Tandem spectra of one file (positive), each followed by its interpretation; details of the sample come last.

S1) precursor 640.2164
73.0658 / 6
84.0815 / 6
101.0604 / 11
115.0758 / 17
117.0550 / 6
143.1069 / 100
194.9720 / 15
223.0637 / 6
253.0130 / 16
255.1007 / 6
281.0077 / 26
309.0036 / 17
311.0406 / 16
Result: Fragments with one fitting formula: 117.0550 C5H9O3+, 101.0604 C5H9O2+, 84.0815 C5H10N+, 73.0658 C4H9O+. Retention time: 6.3 min.

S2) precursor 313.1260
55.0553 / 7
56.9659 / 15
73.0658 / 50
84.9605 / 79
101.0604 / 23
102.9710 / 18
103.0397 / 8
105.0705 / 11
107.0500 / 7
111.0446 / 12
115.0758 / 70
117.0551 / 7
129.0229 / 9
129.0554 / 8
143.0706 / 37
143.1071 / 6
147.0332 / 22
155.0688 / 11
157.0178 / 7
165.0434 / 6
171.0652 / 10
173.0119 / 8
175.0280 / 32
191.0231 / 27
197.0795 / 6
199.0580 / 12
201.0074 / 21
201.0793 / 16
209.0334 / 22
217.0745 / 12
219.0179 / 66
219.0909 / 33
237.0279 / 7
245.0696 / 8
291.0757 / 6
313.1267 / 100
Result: Fragments with one fitting formula: 117.0551 C5H9O3+, 107.0500 C7H7O+, 105.0705 C8H9+, 103.0397 C4H7O3+, 101.0604 C5H9O2+, 73.0658 C4H9O+, 55.0553 C4H7+. Retention time: 6.3 min.

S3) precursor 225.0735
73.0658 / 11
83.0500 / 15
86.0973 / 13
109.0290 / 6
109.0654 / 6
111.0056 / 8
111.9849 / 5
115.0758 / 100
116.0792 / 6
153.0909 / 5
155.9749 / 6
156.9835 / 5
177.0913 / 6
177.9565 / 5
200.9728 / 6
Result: Fragments with one fitting formula: 83.0500 C5H7O+, 73.0658 C4H9O+. Retention time: 6.3 min.

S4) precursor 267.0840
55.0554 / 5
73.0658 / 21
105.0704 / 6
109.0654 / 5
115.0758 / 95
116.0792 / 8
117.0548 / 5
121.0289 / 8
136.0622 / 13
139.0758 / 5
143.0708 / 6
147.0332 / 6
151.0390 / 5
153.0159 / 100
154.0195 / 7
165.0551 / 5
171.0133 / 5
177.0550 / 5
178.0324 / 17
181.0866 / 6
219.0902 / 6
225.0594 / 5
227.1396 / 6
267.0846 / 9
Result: Fragments with one fitting formula: 117.0548 C5H9O3+, 105.0704 C8H9+, 73.0658 C4H9O+. Retention time: 6.3 min.

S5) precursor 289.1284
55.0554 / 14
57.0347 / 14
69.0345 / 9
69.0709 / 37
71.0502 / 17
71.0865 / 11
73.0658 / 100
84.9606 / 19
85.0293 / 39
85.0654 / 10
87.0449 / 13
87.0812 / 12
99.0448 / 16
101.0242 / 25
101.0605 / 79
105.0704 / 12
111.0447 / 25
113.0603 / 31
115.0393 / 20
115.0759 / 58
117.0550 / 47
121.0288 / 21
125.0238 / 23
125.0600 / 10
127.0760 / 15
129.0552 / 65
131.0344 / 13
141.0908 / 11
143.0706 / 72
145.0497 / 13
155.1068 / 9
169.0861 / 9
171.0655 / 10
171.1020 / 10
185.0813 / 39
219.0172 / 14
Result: Losses from the precursor: C6H10O5 to 127.0760. Formula candidates: C13H21O7+ (96% of fragment height). Top candidate: [M+H]+ of C13H20O7. Under C13H21O7+: main product ions: 185.0813 C9H13O4+, 171.1020 C9H15O3+, 171.0655 C8H11O4+, 169.0861 C9H13O3+, 155.1068 C9H15O2+, 145.0497 C6H9O4+, 141.0908 C8H13O2+, 131.0344 C5H7O4+, 129.0552 C6H9O3+, 127.0760 C7H11O2+, 125.0600 C7H9O2+, 125.0238 C6H5O3+, 121.0288 C7H5O2+, 117.0550 C5H9O3+, 115.0759 C6H11O2+, 115.0393 C5H7O3+, 113.0603 C6H9O2+, 111.0447 C6H7O2+, 105.0704 C8H9+, 101.0605 C5H9O2+, 101.0242 C4H5O3+, 99.0448 C5H7O2+, 87.0812 C5H11O+, 87.0449 C4H7O2+, 85.0654 C5H9O+, 85.0293 C4H5O2+, 73.0658 C4H9O+, 71.0865 C5H11+, 71.0502 C4H7O+, 69.0709 C5H9+, 69.0345 C4H5O+, 57.0347 C3H5O+, 55.0554 C4H7+. Retention time: 6.3 min.

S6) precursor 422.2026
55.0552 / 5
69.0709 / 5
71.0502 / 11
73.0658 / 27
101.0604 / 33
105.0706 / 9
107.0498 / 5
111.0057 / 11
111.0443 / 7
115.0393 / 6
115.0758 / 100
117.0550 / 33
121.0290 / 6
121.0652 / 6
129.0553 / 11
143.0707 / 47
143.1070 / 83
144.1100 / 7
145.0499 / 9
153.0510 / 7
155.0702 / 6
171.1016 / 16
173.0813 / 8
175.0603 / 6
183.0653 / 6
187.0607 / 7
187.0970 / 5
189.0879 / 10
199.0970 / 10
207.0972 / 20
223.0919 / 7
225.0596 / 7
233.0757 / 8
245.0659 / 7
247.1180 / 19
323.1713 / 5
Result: Fragments with one fitting formula: 117.0550 C5H9O3+, 115.0393 C5H7O3+, 105.0706 C8H9+, 101.0604 C5H9O2+, 73.0658 C4H9O+, 71.0502 C4H7O+, 55.0552 C4H7+. Retention time: 6.3 min.

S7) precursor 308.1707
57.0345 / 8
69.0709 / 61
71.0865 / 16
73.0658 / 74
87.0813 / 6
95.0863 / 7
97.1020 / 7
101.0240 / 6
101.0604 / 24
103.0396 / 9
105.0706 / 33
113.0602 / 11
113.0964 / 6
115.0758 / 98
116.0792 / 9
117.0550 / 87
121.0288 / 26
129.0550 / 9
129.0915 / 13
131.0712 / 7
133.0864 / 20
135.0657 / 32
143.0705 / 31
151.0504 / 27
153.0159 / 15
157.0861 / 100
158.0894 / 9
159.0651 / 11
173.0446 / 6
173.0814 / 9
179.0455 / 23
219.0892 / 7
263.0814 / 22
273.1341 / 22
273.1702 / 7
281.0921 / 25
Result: Losses from the precursor: H2O + NH3 to 273.1341. Fragments with one fitting formula: 131.0712 C6H11O3+, 117.0550 C5H9O3+, 105.0706 C8H9+, 103.0396 C4H7O3+, 101.0240 C4H5O3+, 97.1020 C7H13+, 95.0863 C7H11+, 87.0813 C5H11O+, 73.0658 C4H9O+, 71.0865 C5H11+, 69.0709 C5H9+, 57.0345 C3H5O+. Formula candidates: C13H26NO7+ (80% of fragment height). Retention time: 6.3 min.

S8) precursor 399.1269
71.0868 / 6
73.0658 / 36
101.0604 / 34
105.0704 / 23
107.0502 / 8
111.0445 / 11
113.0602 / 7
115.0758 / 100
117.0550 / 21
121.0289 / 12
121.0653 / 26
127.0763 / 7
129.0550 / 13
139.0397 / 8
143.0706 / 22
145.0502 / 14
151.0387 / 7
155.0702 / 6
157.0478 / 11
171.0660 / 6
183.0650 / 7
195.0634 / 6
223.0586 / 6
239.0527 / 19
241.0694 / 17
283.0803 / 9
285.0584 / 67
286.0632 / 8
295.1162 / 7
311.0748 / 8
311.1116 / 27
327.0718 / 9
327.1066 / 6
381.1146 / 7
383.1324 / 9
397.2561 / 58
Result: Fragments with one fitting formula: 127.0763 C7H11O2+, 117.0550 C5H9O3+, 107.0502 C7H7O+, 105.0704 C8H9+, 101.0604 C5H9O2+, 73.0658 C4H9O+, 71.0868 C5H11+. Retention time: 6.3 min.

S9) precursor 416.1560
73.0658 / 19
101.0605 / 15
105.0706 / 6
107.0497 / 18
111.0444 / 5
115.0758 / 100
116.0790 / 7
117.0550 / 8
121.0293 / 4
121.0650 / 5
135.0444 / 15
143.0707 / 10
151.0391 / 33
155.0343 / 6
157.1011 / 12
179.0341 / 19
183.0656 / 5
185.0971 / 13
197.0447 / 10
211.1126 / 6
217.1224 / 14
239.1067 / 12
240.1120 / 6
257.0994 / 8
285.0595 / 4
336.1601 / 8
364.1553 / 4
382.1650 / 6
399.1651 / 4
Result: Formula candidates: C18H26NO10+ (90% of fragment height). Top candidate: [M+NH4]+ of C18H22O10. Under C18H26NO10+: main product ions: 239.1067 C16H15O2+, 217.1224 C14H17O2+, 211.1126 C15H15O+, 197.0447 C9H9O5+, 185.0971 C13H13O+, 183.0656 C9H11O4+, 179.0341 C9H7O4+, 157.1011 C12H13+, 155.0343 C7H7O4+, 151.0391 C8H7O3+, 135.0444 C8H7O2+, 121.0650 C8H9O+, 121.0293 C7H5O2+, 117.0550 C5H9O3+, 115.0758 C6H11O2+, 111.0444 C6H7O2+, 107.0497 C7H7O+, 105.0706 C8H9+, 101.0605 C5H9O2+, 73.0658 C4H9O+. Retention time: 6.3 min.

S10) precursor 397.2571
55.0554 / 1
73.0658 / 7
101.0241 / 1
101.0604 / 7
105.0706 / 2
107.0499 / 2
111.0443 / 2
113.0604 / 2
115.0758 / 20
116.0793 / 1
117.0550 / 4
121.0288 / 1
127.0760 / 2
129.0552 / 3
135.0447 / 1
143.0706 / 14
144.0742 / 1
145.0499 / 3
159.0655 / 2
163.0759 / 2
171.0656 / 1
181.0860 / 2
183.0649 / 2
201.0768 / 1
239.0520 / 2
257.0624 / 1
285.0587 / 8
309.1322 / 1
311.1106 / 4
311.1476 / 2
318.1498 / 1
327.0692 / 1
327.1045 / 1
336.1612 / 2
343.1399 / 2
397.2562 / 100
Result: Fragments with one fitting formula: 117.0550 C5H9O3+, 107.0499 C7H7O+, 105.0706 C8H9+, 101.0604 C5H9O2+, 101.0241 C4H5O3+, 73.0658 C4H9O+, 55.0554 C4H7+. Retention time: 6.3 min.

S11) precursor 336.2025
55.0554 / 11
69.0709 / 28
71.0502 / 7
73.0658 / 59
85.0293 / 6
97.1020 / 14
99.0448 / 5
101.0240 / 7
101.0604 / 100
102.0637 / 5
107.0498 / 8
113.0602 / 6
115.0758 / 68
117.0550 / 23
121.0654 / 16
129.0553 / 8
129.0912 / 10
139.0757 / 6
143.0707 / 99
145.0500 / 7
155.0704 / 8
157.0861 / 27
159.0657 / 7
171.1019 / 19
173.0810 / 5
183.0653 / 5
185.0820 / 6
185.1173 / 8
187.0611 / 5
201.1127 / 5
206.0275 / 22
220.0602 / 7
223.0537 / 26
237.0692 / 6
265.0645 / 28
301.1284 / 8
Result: Formula candidates: C15H30NO7+ (82% of fragment height). Top candidate: [M+NH4]+ of C15H26O7. Under C15H30NO7+: main product ions: 201.1127 C10H17O4+, 185.1173 C10H17O3+, 183.0653 C9H11O4+, 173.0810 C8H13O4+, 171.1019 C9H15O3+, 159.0657 C7H11O4+, 157.0861 C8H13O3+, 155.0704 C8H11O3+, 145.0500 C6H9O4+, 139.0757 C8H11O2+, 129.0912 C7H13O2+, 129.0553 C6H9O3+, 121.0654 C8H9O+, 117.0550 C5H9O3+, 115.0758 C6H11O2+, 113.0602 C6H9O2+, 107.0498 C7H7O+, 101.0604 C5H9O2+, 101.0240 C4H5O3+, 99.0448 C5H7O2+, 97.1020 C7H13+, 85.0293 C4H5O2+, 73.0658 C4H9O+, 71.0502 C4H7O+, 69.0709 C5H9+, 55.0554 C4H7+. Retention time: 6.3 min.

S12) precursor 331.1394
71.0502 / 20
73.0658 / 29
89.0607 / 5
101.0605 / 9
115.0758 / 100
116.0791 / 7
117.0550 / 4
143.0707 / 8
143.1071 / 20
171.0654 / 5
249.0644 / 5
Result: Ion formula probably C15H23O8+. Confidence 0.56. Retention time: 6.4 min.
Peak formulas, by exact mass: m/z 71.0502 C4H7O+; m/z 73.0658 C4H9O+; m/z 89.0607 C4H9O2+; m/z 101.0605 C5H9O2+; m/z 115.0758 C6H11O2+; m/z 117.0550 C5H9O3+; m/z 143.1071 C8H15O2+ (C7H8O6 lost); m/z 171.0654 C8H11O4+ (C7H12O4 lost)

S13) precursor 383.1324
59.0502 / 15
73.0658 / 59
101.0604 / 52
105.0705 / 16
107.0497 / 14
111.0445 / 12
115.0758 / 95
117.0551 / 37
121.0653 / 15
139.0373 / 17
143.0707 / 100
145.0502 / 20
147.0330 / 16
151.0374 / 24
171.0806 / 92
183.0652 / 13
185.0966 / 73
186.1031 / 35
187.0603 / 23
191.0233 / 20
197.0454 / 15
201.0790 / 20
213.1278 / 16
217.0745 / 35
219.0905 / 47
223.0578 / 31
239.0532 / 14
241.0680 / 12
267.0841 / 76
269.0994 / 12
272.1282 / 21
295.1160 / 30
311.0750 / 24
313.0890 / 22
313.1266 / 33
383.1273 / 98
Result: Fragments with one fitting formula: 117.0551 C5H9O3+, 105.0705 C8H9+, 101.0604 C5H9O2+, 73.0658 C4H9O+, 59.0502 C3H7O+. Retention time: 6.4 min.

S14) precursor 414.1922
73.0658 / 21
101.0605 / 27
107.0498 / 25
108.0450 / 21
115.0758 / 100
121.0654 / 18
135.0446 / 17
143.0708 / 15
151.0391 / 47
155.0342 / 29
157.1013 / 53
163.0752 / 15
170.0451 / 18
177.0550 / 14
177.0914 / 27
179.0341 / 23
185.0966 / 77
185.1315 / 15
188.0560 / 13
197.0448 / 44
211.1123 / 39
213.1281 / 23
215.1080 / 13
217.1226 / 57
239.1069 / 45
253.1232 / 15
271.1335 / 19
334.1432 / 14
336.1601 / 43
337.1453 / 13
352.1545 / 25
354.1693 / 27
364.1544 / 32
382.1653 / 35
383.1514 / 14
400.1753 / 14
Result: Ion C23H28NO6+, likely [M+H]+ of C23H27NO6; structure open. Confidence 0.78. Retention time: 6.4 min.
Peak formulas, by exact mass: m/z 73.0658 C4H9O+; m/z 101.0605 C5H9O2+; m/z 107.0498 C7H7O+; m/z 108.0450 C6H6NO+; m/z 115.0758 C6H11O2+; m/z 121.0654 C8H9O+; m/z 135.0446 C8H7O2+; m/z 151.0391 C8H7O3+; m/z 155.0342 C7H7O4+; m/z 157.1013 C12H13+; m/z 163.0752 C10H11O2+; m/z 170.0451 C7H8NO4+; m/z 177.0550 C10H9O3+; m/z 177.0914 C11H13O2+; m/z 179.0341 C9H7O4+; m/z 185.0966 C13H13O+; m/z 188.0560 C7H10NO5+; m/z 197.0448 C9H9O5+; m/z 211.1123 C15H15O+; m/z 213.1281 C15H17O+; m/z 215.1080 C14H15O2+ (C9H13NO4 lost); m/z 217.1226 C14H17O2+ (C9H11NO4 lost); m/z 239.1069 C16H15O2+ (C7H13NO4 lost); m/z 253.1232 C17H17O2+ (C6H11NO4 lost); m/z 271.1335 C17H19O3+ (C6H9NO3 lost); m/z 334.1432 C21H20NO3+ (C2H8O3 lost); m/z 336.1601 C21H22NO3+ (C2H6O3 lost); m/z 337.1453 C21H21O4+ (C2H7NO2 lost); m/z 352.1545 C21H22NO4+ (C2H6O2 lost); m/z 354.1693 C21H24NO4+ (C2H4O2 lost); m/z 364.1544 C22H22NO4+ (CH6O2 lost); m/z 382.1653 C22H24NO5+ (CH4O lost); m/z 383.1514 C22H23O6+ (CH5N lost); m/z 400.1753 C22H26NO6+ (CH2 lost)

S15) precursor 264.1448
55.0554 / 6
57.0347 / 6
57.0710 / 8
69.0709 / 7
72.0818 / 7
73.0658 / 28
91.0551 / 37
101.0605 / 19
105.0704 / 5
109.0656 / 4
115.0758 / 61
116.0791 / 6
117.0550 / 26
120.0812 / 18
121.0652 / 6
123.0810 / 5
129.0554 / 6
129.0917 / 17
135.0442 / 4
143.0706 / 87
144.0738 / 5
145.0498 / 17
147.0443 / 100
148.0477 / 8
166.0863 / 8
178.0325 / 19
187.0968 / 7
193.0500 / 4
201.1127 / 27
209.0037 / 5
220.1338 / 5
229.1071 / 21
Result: Ion C11H22NO6+, likely [M+NH4]+ of C11H18O6; structure open. Confidence 0.83. Retention time: 6.4 min.
Peak formulas, by exact mass: m/z 55.0554 C4H7+; m/z 57.0347 C3H5O+; m/z 57.0710 C4H9+; m/z 69.0709 C5H9+ (C6H13NO6 lost); m/z 73.0658 C4H9O+ (C7H13NO5 lost); m/z 91.0551 C7H7+ (C4H15NO6 lost); m/z 101.0605 C5H9O2+ (C6H13NO4 lost); m/z 105.0704 C8H9+ (C3H13NO6 lost); m/z 109.0656 C7H9O+ (C4H13NO5 lost); m/z 115.0758 C6H11O2+ (C5H11NO4 lost); m/z 117.0550 C5H9O3+ (C6H13NO3 lost); m/z 121.0652 C8H9O+ (C3H13NO5 lost); m/z 123.0810 C8H11O+ (C3H11NO5 lost); m/z 129.0554 C6H9O3+ (C5H13NO3 lost); m/z 129.0917 C7H13O2+ (C4H9NO4 lost); m/z 135.0442 C8H7O2+ (C3H15NO4 lost); m/z 145.0498 C6H9O4+ (C5H13NO2 lost); m/z 147.0443 C9H7O2+ (C2H15NO4 lost); m/z 166.0863 C9H12NO2+ (C2H10O4 lost); m/z 187.0968 C9H15O4+ (C2H7NO2 lost); m/z 201.1127 C10H17O4+ (CH5NO2 lost); m/z 229.1071 C11H17O5+ (H2O + NH3 lost)

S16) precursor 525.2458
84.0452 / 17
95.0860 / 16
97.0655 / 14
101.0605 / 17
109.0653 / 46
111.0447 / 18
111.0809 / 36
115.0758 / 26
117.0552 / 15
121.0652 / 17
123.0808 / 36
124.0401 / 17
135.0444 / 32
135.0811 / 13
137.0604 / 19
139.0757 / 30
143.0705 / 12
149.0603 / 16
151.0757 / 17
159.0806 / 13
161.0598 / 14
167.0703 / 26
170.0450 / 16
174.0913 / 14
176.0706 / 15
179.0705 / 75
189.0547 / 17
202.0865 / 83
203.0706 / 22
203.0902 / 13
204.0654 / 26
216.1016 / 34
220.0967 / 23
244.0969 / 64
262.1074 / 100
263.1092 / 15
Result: Fragments with one fitting formula: 124.0401 C6H6NO2+, 117.0552 C5H9O3+, 101.0605 C5H9O2+, 97.0655 C6H9O+, 95.0860 C7H11+, 84.0452 C4H6NO+. Often a marker: 84.0452 (glutamate or glutamine fragment); isomers are possible. Retention time: 6.4 min.

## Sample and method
Sample origin: Fusarium fujikuroi
MS platform: Q Exactive
Treatment: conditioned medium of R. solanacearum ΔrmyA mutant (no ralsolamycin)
Medium: high-nitrogen ICI medium (60 mM NH4NO3)
Material: culture extract
Project: Fusarium
